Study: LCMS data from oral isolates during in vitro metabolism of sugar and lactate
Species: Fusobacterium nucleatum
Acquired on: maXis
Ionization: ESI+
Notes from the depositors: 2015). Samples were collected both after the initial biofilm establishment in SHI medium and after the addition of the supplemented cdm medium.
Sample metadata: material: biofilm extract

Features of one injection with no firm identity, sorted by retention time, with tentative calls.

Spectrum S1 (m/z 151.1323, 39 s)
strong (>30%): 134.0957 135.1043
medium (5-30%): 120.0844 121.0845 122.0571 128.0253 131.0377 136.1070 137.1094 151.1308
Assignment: Small ions: 121.0845 C5H13O3+.

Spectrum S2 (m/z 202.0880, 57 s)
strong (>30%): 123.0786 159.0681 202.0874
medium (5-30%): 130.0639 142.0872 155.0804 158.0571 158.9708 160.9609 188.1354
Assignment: Candidate ion formulas, none certain: C12H12NO2+ 0.66.

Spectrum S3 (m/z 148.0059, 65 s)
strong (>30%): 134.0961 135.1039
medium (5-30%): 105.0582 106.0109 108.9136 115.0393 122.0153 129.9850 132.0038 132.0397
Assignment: Ion formula probably C2H7NNaO3S+. Much of the strong signal is not assigned to this ion.

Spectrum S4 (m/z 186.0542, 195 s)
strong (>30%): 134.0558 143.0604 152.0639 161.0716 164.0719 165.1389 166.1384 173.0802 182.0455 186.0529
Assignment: Losses from the precursor: H2S to 152.0639.

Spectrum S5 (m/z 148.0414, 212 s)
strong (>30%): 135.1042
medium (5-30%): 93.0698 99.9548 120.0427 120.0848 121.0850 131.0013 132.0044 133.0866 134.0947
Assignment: No annotation.

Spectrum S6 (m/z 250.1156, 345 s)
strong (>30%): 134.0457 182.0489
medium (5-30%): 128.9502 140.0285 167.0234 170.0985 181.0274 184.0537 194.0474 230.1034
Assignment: Likely formula C11H15N5S ([M+H]+, ion C11H16N5S+). This scan alone may not settle the call.
Peak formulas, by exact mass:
- 134.0457 = C5H4N5+
- 140.0285 = C5H6N3S+
- 182.0489 = C6H8N5S+ (loss of C5H8)
- 194.0474 = C7H8N5S+ (loss of C4H8)
Chance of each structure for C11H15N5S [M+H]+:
- N-(3-methylbut-2-enyl)-2-methylsulfanyl-7H-purin-6-amine, CSc1nc(NCC=C(C)C)c2[nH]cnc2n1 28%
- none of these 72%

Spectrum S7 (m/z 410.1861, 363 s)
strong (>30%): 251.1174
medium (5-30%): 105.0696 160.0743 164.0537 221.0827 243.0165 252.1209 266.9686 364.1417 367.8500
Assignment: Candidate ion formulas, none certain: C17H32NO8S+ 0.12.

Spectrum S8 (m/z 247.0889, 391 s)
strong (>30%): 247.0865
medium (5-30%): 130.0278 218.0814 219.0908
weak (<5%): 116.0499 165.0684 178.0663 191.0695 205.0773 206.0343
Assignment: Ion formula probably C16H11N2O+. This scan alone may not settle the call.
Peak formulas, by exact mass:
- 116.0499 = C8H6N+
- 165.0684 = C13H9+ (loss of C3H2N2O)
- 178.0663 = C13H8N+ (loss of C3H3NO)
- 205.0773 = C14H9N2+ (loss of C2H2O)
- 219.0908 = C15H11N2+ (loss of CO)
- 247.0865 = C16H11N2O+ precursor

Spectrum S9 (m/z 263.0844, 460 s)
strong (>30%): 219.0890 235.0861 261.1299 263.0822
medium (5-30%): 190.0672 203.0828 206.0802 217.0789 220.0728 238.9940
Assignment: Losses from the precursor: CO to 235.0861, CH2O2 to 217.0789.

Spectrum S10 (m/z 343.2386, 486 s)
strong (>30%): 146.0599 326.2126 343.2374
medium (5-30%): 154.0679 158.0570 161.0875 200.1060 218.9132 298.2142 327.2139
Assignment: Candidate ion formulas, none certain: C21H31N2O2+ 0.81. Top candidate: [M+H]+ of C21H30N2O2. Assuming C21H31N2O2+: main product ions: 326.2126 C21H28NO2+, 298.2142 C20H28NO+, 200.1060 C13H14NO+, 146.0599 C9H8NO+. Losses from the precursor: NH3 to 326.2126, CH3NO to 298.2142.

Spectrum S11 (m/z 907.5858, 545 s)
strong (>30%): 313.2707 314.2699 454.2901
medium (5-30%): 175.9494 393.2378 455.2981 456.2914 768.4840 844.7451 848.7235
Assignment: Tentatively the lipid LPE 16:0 (C21H44NO7P, [2M+H]+). Another ion of the same compound would help confirm this.
Peak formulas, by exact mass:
- 313.2707 = C19H37O3+
- 314.2699 = C18H36NO3+
- 768.4840 = C34H76NO13P2+

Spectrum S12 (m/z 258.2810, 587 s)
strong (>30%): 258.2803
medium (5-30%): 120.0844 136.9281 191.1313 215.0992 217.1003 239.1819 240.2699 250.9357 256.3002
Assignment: Losses from the precursor: H2O to 240.2699.

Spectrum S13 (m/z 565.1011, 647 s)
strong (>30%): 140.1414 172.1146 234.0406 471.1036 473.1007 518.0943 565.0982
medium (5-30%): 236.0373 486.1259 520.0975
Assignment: Small ions: 140.1414 C9H18N+.

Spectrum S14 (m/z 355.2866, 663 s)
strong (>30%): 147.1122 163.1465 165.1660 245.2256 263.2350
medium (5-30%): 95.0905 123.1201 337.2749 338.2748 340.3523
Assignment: Probably MG 18:2, C21H38O4, as [M+H]+. Much of the strong signal is not assigned to this ion.

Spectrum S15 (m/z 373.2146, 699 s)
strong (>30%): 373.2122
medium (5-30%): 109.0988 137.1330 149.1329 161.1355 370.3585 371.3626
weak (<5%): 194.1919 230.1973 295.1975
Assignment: Small ions: 149.1329 C11H17+, 137.1330 C10H17+.
